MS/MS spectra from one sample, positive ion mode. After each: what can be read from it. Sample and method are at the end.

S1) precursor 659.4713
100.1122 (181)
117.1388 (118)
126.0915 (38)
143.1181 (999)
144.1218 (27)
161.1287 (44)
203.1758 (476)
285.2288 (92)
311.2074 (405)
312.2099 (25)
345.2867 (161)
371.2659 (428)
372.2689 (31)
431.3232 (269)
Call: Ion C32H63N6O8+, likely [M+H]+ of C32H62N6O8; structure open. Likely class: Organic carbonic acids and derivatives. Elutes at 4.4 min.
Possible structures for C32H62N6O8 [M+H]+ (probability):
CC(C)OC(=O)NCCCCCCNC(=O)N(CCCCCCNC(=O)OC(C)C)C(=O)NCCCCCCNC(=O)OC(C)C (in silico) 0.21
other 0.79
Assigned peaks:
100.1122 C6H14N+
117.1388 C6H17N2+
143.1181 C7H15N2O+
161.1287 C7H17N2O2+
203.1758 C10H23N2O2+
285.2288 C14H29N4O2+
345.2867 C17H37N4O3+
371.2659 C18H35N4O4+
431.3232 C21H43N4O5+

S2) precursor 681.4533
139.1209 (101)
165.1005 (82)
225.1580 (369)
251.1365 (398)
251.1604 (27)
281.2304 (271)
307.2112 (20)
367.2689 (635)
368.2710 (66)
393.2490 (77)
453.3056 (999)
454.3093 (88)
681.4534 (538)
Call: Tentative composition C32H62N6NaO8+. Elutes at 4.4 min.
Assigned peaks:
139.1209 C6H16N2Na+
165.1005 C7H14N2NaO+
225.1580 C10H22N2NaO2+
681.4534 C32H62N6NaO8+ precursor

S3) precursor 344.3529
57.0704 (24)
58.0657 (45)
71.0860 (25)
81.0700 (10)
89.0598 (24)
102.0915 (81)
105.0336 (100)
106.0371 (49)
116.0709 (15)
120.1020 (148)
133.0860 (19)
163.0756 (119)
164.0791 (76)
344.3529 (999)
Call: [M]+ of C21H46NO2; a weak lead is hexadecyl-bis(2-hydroxyethyl)-methylazanium, CCCCCCCCCCCCCCCC[N+](C)(CCO)CCO or something close to it. Elutes at 4.5 min.

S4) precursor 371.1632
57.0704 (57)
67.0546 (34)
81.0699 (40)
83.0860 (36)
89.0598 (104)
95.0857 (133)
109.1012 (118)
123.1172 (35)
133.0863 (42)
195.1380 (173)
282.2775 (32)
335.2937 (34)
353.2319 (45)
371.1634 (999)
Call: By mass alone: 133.0863 C6H13O3+, 123.1172 C9H15+, 109.1012 C8H13+, 95.0857 C7H11+, 89.0598 C4H9O2+, 83.0860 C6H11+, 81.0699 C6H9+, 67.0546 C5H7+, 57.0704 C4H9+. Candidate ion formulas, none certain: C17H27N2O5S+ (score 0.24, explains 82%). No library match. Elutes at 4.5 min.

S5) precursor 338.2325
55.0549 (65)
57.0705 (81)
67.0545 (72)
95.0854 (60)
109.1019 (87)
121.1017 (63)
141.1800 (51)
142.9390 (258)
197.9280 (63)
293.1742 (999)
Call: Tentative composition C19H32NO4+. Elutes at 4.5 min.
Assigned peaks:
55.0549 C4H7+
57.0705 C4H9+
67.0545 C5H7+
95.0854 C7H11+
109.1019 C8H13+
121.1017 C9H13+
293.1742 C17H25O4+ loss of C2H7N

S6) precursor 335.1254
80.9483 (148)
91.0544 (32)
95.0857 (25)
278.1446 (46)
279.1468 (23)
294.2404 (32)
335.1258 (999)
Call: The ion is C19H20NaO4+. This ion alone may not settle the call. Elutes at 4.6 min.

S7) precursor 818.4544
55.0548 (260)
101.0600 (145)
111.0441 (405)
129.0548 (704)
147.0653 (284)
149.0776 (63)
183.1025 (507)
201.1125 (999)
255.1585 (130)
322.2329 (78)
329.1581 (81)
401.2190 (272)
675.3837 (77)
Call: Tentatively O=C1CCCCC(=O)OCCCCOC(=O)CCCCC(=O)OCCCCOC(=O)CCCCC(=O)OCCCCOC(=O)CCCCC(=O)OCCCCO1 (C40H64O16, [M+NH4]+). Elutes at 4.8 min.
Possible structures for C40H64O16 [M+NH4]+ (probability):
O=C1CCCCC(=O)OCCCCOC(=O)CCCCC(=O)OCCCCOC(=O)CCCCC(=O)OCCCCOC(=O)CCCCC(=O)OCCCCO1 0.59
other 0.41
Assigned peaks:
55.0548 C4H7+
101.0600 C5H9O2+
111.0441 C6H7O2+
129.0548 C6H9O3+
147.0653 C6H11O4+
183.1025 C10H15O3+
201.1125 C10H17O4+
255.1585 C14H23O4+
401.2190 C20H33O8+

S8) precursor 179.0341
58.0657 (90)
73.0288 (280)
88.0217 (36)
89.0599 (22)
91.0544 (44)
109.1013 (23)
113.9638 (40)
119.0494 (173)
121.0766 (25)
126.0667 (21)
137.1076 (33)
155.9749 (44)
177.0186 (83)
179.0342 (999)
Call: The ion is C9H7O4+. Elutes at 4.8 min.

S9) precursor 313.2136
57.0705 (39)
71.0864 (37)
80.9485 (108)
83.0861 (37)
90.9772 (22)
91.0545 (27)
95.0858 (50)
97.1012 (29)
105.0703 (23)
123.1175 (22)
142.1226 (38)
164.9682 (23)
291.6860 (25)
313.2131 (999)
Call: The ion is C19H30NaO2+. Likely class: Fatty Acyls. This ion alone may not settle the call. Elutes at 4.8 min.
Assigned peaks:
57.0705 C4H9+
71.0864 C5H11+
83.0861 C6H11+
91.0545 C7H7+
95.0858 C7H11+
97.1012 C7H13+
105.0703 C8H9+
123.1175 C9H15+
313.2131 C19H30NaO2+ precursor

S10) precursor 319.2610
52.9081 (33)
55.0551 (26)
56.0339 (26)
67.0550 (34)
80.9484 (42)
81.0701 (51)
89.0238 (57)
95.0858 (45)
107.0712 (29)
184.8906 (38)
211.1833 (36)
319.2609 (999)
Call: The ion is C19H36NaO2+. This ion alone may not settle the call. Elutes at 5.0 min.

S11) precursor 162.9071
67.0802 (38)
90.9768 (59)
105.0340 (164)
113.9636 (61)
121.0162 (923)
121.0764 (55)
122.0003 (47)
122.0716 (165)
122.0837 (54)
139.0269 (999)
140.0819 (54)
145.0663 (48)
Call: No formula scored well. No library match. Elutes at 5.2 min.

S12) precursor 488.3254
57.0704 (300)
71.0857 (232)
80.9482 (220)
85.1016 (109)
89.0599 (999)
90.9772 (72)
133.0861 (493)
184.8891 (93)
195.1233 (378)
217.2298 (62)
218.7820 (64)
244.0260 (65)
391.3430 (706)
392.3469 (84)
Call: Likely CCCCCCCCCCCCCCOCCOCCOCCOCCOS(=O)(=O)O or a close isomer (C22H46O8S, [M+NH4]+). Elutes at 5.2 min.
Possible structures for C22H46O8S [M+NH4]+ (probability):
CCCCCCCCCCCCCCOCCOCCOCCOCCOS(=O)(=O)O 0.71
other 0.29
Assigned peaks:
57.0704 C4H9+
71.0857 C5H11+
85.1016 C6H13+
89.0599 C4H9O2+
133.0861 C6H13O3+
195.1233 C8H19O5+
391.3430 C22H47O5+ loss of H3NO3S

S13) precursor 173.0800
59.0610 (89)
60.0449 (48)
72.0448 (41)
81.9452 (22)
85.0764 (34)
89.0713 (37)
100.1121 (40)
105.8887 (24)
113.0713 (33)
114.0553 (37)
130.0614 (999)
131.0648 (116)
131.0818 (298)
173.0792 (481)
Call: By mass alone: 131.0818 C5H11N2O2+. No formula scored well. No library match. Elutes at 7.3 min.

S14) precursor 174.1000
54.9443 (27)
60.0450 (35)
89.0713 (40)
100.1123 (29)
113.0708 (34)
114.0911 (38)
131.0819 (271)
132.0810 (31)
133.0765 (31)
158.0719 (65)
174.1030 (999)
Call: By mass alone: 131.0819 C5H11N2O2+, 113.0708 C5H9N2O+, 100.1123 C6H14N+, 89.0713 C3H9N2O+. No formula scored well. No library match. Elutes at 8.0 min.

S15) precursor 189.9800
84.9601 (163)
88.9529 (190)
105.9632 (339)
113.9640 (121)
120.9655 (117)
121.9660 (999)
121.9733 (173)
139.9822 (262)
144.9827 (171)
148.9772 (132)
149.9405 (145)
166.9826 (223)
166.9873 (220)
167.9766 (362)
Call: Reads as inorganic or metal-containing ion. Elutes at 8.5 min.

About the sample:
Source given for the study: environmental samples
Mass spectrometer: Q Exactive
Preparation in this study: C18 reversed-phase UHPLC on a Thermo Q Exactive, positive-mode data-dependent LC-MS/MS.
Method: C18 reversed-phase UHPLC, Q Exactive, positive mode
Data set: EMP 500 Metabolomics
